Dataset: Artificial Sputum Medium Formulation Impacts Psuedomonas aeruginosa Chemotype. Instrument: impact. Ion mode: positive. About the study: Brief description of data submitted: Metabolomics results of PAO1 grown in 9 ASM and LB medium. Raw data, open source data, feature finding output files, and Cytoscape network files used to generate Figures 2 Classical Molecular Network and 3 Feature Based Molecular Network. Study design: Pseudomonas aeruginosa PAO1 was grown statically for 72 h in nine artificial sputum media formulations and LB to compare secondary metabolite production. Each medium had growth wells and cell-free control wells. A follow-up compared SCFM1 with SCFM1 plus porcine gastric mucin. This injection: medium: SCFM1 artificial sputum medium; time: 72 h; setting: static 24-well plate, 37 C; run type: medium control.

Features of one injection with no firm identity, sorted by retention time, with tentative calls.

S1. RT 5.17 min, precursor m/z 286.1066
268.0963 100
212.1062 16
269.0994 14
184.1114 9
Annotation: Mass differences fit H2O to 268.0963, C2H2O3 to 212.1062. Likely Coumarin 343, O=C(O)c1cc2cc3c4c(c2oc1=O)CCCN4CCC3 (C16H15NO4, [M+H]+).
Chance of each structure for C16H15NO4 [M+H]+: 82% Coumarin 343, O=C(O)c1cc2cc3c4c(c2oc1=O)CCCN4CCC3; 18% something else

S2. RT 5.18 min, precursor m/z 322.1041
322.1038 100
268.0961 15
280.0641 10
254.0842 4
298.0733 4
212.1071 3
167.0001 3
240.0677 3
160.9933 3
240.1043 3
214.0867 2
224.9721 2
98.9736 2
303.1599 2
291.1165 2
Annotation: Ion formula C17H17NNaO4+; adduct and structure open. This ion alone may not settle the call.

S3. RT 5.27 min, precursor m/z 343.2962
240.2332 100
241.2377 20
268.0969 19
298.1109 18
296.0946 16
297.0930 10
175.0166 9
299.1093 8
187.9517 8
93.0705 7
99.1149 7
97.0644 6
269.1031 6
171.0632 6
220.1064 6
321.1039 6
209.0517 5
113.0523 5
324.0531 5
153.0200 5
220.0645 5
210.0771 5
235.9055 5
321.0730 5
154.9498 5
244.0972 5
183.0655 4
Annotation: Best ion formula, uncertain: C19H39N2O3+.

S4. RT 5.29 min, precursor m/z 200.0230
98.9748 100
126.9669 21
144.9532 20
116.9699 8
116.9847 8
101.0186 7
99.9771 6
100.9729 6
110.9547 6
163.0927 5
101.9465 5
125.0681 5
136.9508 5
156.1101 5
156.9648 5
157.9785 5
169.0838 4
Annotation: Likely inorganic or metal-containing ion.

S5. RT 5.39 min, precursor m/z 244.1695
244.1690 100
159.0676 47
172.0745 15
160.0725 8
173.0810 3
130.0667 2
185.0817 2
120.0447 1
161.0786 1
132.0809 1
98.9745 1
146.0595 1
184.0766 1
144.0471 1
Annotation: Ion C16H22NO+, likely [M+H]+ of C16H21NO; structure open. A better scan would help confirm this.
Chance of each structure for C16H21NO [M+H]+: 27% HHQ, CCCCCCCc1cc(=O)c2ccccc2[nH]1; 4% 2-(5-methylhexyl)-1H-quinolin-4-one, CC(C)CCCCc1cc(=O)c2ccccc2[nH]1; 69% something else

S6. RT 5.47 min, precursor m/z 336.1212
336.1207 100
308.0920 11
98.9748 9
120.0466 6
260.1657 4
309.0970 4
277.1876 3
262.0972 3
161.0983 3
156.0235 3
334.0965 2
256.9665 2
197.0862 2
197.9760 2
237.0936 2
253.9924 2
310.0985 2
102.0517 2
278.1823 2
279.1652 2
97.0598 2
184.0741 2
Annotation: Best ion formula, uncertain: C18H19NNaO4+. A better scan would help confirm this.

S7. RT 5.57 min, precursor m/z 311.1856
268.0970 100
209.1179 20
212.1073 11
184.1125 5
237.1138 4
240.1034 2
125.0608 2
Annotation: Best ion formula, uncertain: C17H27O5+. A better scan would help confirm this. Some main peaks are unassigned, so the spectrum may be mixed.

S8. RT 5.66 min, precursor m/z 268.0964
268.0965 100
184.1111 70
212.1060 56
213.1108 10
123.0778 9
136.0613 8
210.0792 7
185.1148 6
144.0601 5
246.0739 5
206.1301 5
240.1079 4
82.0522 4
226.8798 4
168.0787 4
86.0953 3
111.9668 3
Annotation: Ion formula C16H14NO3+; adduct and structure open. Likely class: Coumarins and derivatives. A better scan would help confirm this.
Chance of each structure for C16H15NO4 [M+H-H2O]+: 26% Coumarin 343, O=C(O)c1cc2cc3c4c(c2oc1=O)CCCN4CCC3; 74% something else

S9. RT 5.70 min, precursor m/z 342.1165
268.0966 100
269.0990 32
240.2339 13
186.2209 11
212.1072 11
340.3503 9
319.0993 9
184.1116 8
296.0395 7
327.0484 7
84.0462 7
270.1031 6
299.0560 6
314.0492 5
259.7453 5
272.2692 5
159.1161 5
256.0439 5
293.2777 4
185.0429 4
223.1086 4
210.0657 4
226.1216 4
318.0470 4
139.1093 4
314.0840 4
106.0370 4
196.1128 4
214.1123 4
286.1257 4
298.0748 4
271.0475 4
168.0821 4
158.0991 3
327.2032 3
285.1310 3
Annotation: Ranked ion formulas (unconfirmed): C19H20NO3S+, score 0.16. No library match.

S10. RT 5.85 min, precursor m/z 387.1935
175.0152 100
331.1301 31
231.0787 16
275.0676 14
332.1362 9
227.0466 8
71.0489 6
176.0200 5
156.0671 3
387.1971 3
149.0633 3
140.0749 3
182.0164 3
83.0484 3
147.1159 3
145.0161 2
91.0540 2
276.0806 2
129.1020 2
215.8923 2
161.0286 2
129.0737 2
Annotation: Mass differences fit C4H8 to 331.1301. Best ion formula, uncertain: C21H27N2O5+.

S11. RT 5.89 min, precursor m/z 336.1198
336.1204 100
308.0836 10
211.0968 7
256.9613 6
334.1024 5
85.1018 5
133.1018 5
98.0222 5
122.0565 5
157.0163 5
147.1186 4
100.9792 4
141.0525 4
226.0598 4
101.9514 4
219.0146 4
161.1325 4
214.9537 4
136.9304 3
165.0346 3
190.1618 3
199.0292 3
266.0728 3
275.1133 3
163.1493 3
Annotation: Best ion formula, uncertain: C18H19NNaO4+. A better scan would help confirm this.

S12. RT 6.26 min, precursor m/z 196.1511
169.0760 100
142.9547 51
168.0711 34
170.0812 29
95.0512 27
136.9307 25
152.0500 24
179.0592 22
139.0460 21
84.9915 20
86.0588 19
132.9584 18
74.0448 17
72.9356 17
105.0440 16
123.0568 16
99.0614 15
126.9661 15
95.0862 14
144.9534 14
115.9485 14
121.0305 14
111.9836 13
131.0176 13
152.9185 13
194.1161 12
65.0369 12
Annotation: Formula: undetermined. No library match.

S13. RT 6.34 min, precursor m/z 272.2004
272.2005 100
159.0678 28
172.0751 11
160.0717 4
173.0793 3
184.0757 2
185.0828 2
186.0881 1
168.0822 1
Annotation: Tentatively 2-Nonylquinolin-4(1h)-One, CCCCCCCCCc1cc(=O)c2ccccc2[nH]1 (C18H25NO, [M+H]+).
Chance of each structure for C18H25NO [M+H]+: 65% 2-Nonylquinolin-4(1h)-One, CCCCCCCCCc1cc(=O)c2ccccc2[nH]1; 4% 3-methyl-2-octyl-1H-quinolin-4-one, CCCCCCCCc1[nH]c2ccccc2c(=O)c1C; 31% something else

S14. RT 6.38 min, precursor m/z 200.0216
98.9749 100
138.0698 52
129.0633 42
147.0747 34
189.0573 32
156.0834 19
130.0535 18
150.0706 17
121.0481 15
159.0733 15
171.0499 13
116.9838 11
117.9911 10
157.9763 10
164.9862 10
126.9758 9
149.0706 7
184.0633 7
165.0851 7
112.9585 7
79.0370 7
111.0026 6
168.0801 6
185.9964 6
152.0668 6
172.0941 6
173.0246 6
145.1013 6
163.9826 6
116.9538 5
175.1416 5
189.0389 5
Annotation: Likely inorganic or metal-containing ion. A better scan would help confirm this.

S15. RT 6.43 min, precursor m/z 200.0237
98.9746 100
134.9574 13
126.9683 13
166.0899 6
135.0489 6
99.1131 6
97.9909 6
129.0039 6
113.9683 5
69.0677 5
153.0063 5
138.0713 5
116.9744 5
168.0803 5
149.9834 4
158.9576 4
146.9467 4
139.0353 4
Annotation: Likely inorganic or metal-containing ion. A better scan would help confirm this.

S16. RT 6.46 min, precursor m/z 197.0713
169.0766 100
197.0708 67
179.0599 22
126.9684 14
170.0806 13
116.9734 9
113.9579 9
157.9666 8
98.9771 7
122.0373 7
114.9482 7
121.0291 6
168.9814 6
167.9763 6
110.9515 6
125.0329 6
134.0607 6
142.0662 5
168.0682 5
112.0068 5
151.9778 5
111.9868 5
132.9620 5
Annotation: Mass differences fit H2O to 179.0599, CO to 169.0766. Ion C12H9N2O+, likely [M+H]+ of C12H8N2O; structure open.
Chance of each structure for C12H8N2O [M+H]+: 12% 2-Phenazinol, O=c1ccc2nc3ccccc3[nH]c-2c1; 6% Oc1cccc2c1ccc1nccnc12 (in silico); 82% something else
